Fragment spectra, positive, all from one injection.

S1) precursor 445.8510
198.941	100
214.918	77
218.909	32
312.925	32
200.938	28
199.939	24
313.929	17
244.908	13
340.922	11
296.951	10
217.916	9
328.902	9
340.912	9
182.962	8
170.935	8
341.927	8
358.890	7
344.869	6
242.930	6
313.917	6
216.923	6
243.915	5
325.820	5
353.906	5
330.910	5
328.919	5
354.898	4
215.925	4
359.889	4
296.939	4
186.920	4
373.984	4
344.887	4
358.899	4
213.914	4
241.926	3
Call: Likely inorganic or metal-containing ion. Retention time: 0.4 min.

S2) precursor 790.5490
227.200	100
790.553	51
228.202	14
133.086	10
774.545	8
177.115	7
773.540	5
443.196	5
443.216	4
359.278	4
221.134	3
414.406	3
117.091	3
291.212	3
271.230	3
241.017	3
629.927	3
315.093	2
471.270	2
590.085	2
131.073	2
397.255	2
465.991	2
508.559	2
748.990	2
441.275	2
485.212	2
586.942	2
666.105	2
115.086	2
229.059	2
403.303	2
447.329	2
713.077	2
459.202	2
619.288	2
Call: [M+NH4]+ of C38H76O15; a weak lead is CCCCCCCCCCCC(=O)OCCOCCOCCOCCOCCOCCOCCOCCOCCOCCOCCOCCOCCO or something close to it. Class: Fatty Acyls. Retention time: 10.1 min.
Peaks:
- 133.086 = C6H13O3+
- 227.200 = C14H27O2+
- 359.278 = C20H39O5+
- 790.553 = C38H80NO15+ precursor
Candidates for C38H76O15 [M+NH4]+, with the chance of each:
- CCCCCCCCCCCC(=O)OCCOCCOCCOCCOCCOCCOCCOCCOCCOCCOCCOCCOCCO 0.69
- something else 0.31

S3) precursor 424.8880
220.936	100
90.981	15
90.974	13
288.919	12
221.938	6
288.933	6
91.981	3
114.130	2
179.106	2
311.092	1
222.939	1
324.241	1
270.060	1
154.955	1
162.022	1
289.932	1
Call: Likely inorganic or metal-containing ion. Retention time: 16.5 min.

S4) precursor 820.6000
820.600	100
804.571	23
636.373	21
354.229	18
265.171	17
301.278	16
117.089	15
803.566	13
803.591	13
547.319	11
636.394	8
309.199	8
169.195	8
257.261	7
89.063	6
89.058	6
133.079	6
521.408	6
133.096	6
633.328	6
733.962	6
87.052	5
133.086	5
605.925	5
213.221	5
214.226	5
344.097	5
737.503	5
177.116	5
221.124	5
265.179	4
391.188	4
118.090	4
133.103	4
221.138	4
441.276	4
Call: Best ion formula, uncertain: C40H86NO15+. This scan alone may not settle the call. Retention time: 10.6 min.

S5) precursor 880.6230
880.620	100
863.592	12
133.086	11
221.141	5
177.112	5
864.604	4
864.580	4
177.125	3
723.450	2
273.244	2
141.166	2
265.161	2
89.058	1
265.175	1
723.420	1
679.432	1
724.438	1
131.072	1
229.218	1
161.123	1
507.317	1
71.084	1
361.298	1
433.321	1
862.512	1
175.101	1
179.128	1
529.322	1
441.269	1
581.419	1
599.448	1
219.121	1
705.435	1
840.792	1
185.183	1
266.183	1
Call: Best ion formula, uncertain: C42H90NO17+. Retention time: 9.7 min.
Peaks:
- 71.084 = C5H11+
- 89.058 = C4H9O2+
- 133.086 = C6H13O3+
- 177.112 = C8H17O4+
- 219.121 = C10H19O5+
- 229.218 = C14H29O2+
- 265.161 = C19H21O+
- 273.244 = C16H33O3+
- 441.269 = C20H41O10+
- 724.438 = C31H66NO17+
- 863.592 = C42H87O17+ (NH3 lost)
- 864.580 = C41H86NO17+ (CH4 lost)
- 880.620 = C42H90NO17+ precursor

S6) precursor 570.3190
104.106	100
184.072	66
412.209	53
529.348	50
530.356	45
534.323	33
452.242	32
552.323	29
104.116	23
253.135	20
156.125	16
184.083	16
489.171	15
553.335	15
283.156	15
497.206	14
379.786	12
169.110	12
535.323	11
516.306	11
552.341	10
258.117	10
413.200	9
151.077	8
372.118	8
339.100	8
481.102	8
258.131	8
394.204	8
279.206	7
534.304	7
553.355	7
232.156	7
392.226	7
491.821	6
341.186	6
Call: C29H49NO8P+; most likely C29H48NO8P as [M+H]+. No structure assigned. Class: Glycerophospholipids. This scan alone may not settle the call. Retention time: 5.3 min.
Peaks:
- 104.106 = C5H14NO+
- 184.072 = C5H15NO4P+
- 232.156 = C11H22NO4+
- 279.206 = C14H32O3P+
- 283.156 = C15H23O5+
- 339.100 = C16H20O6P+
- 341.186 = C18H30O4P+
- 372.118 = C16H23NO7P+
- 412.209 = C17H35NO8P+
- 516.306 = C26H47NO7P+ (C3H2O lost)

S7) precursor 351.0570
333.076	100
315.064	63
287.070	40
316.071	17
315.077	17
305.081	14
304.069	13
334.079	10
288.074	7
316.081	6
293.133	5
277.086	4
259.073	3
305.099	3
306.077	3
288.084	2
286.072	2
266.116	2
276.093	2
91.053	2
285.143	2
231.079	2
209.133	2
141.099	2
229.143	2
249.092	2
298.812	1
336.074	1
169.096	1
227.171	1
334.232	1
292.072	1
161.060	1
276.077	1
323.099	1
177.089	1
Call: Likely metal adduct ion. Retention time: 5.4 min.

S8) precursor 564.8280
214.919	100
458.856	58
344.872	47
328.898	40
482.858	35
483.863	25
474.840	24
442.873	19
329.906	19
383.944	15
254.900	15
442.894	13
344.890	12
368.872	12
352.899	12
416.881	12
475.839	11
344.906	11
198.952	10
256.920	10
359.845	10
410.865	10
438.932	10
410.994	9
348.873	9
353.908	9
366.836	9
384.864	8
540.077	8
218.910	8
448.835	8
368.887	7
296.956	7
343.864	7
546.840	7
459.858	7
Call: Likely inorganic or metal-containing ion. Retention time: 0.4 min.

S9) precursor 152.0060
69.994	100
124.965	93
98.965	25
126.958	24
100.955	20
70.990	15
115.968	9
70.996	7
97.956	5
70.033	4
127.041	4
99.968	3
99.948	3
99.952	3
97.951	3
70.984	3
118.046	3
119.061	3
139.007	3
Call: Likely inorganic or metal-containing ion. Retention time: 16.6 min.

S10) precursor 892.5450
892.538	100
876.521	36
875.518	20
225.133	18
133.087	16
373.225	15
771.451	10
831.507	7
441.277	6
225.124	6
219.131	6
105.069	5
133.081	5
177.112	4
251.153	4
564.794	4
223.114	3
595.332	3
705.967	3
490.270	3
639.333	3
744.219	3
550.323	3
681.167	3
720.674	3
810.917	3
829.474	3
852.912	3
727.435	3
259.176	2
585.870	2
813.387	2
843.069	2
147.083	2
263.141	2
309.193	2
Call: Best ion formula, uncertain: C48H78NO14+. Another ion of the same compound would help confirm this. Retention time: 9.9 min.
Peaks:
- 105.069 = C8H9+
- 225.133 = C9H21O6+
- 263.141 = C19H19O+
- 441.277 = C31H37O2+
- 550.323 = C26H48NO11+
- 595.332 = C28H51O13+
- 639.333 = C33H51O12+
- 727.435 = C42H63O10+
- 771.451 = C40H67O14+
- 829.474 = C46H69O13+ (C2H9NO lost)
- 875.518 = C48H75O14+ (NH3 lost)
- 892.538 = C48H78NO14+ precursor

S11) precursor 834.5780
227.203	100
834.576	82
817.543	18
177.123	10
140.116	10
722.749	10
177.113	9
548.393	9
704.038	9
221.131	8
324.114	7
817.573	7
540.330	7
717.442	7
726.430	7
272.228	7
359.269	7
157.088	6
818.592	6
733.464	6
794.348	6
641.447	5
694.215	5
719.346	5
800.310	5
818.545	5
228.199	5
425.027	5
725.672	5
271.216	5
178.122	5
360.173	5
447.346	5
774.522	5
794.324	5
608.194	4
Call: [M+NH4]+ of C40H80O16; a weak lead is CCCCCCCCCCCC(=O)OCCOCCOCCOCCOCCOCCOCCOCCOCCOCCOCCOCCOCCOCCO or something close to it. Class: Fatty Acyls. This scan alone may not settle the call. Retention time: 10.1 min.
Peaks:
- 177.113 = C8H17O4+
- 178.122 = C11H16NO+
- 221.131 = C17H17+
- 227.203 = C14H27O2+
- 447.346 = C28H47O4+
- 641.447 = C32H65O12+
- 733.464 = C34H69O16+
- 774.522 = C37H76NO15+ (C3H8O lost)
- 834.576 = C40H84NO16+ precursor
Candidates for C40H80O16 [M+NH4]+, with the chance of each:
- CCCCCCCCCCCC(=O)OCCOCCOCCOCCOCCOCCOCCOCCOCCOCCOCCOCCOCCOCCO 0.69
- something else 0.31

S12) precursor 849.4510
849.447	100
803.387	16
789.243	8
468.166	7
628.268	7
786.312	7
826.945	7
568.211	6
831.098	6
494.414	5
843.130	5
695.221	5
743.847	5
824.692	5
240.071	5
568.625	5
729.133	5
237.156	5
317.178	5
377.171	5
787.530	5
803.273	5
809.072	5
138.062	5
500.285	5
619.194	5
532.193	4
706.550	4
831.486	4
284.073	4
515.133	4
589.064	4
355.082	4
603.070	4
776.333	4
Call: Best ion formula, uncertain: C36H74KO19+. Another ion of the same compound would help confirm this. Retention time: 5.2 min.

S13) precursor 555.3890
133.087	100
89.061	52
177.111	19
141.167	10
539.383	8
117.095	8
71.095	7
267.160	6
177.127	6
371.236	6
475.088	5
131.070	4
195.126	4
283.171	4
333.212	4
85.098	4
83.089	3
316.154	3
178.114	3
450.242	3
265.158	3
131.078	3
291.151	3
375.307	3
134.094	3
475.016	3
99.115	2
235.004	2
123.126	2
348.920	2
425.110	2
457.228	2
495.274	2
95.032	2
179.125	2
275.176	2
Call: Best ion formula, uncertain: C31H55O8+. Retention time: 9.5 min.
Peaks:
- 131.070 = C6H11O3+
- 177.127 = C12H17O+
- 267.160 = C15H23O4+
Candidates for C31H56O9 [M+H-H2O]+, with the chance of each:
- CCCCCCCCCc1ccc(OCCOCCOCCOCCOCCOCCOCCOCCO)cc1 0.14
- something else 0.86

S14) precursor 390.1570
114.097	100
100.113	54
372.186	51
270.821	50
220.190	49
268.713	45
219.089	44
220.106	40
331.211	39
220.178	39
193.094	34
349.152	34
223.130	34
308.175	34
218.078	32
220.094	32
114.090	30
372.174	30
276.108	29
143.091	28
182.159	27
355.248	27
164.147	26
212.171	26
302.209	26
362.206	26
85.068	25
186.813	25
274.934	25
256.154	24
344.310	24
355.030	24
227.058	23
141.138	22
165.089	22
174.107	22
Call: Best ion formula, uncertain: C20H24NO7+. Retention time: 5.5 min.

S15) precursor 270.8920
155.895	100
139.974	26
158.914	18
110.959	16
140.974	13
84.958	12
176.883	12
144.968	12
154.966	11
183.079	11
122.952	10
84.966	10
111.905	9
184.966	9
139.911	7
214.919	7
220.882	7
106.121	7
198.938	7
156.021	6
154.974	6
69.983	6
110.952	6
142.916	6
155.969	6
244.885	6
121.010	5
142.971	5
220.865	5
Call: Likely inorganic or metal-containing ion. Retention time: 0.4 min.

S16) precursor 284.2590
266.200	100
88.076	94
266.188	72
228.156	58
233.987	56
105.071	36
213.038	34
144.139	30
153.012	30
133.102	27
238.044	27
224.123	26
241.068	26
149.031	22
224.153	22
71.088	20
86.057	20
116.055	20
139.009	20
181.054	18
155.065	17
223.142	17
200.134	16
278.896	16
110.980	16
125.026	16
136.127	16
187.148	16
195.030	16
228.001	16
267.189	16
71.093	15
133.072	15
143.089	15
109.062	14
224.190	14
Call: Best ion formula, uncertain: C17H34NO2+. Retention time: 8.1 min.

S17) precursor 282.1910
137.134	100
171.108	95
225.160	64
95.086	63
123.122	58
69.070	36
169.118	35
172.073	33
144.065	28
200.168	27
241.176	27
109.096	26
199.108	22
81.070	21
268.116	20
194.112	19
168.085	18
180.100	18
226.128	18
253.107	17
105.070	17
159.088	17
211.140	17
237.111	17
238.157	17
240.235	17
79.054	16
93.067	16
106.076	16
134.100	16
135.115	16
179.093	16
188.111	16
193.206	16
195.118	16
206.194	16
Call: Best ion formula, uncertain: C12H28NO6+. This spectrum alone may not be enough to confirm it. Retention time: 9.1 min.

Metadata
Source given for the study: cover crops
Preparation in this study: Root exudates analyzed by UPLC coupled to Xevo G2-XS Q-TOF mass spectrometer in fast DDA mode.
Material: root exudate
Study: CoverCrop RootExudates LCMS/MS DDA
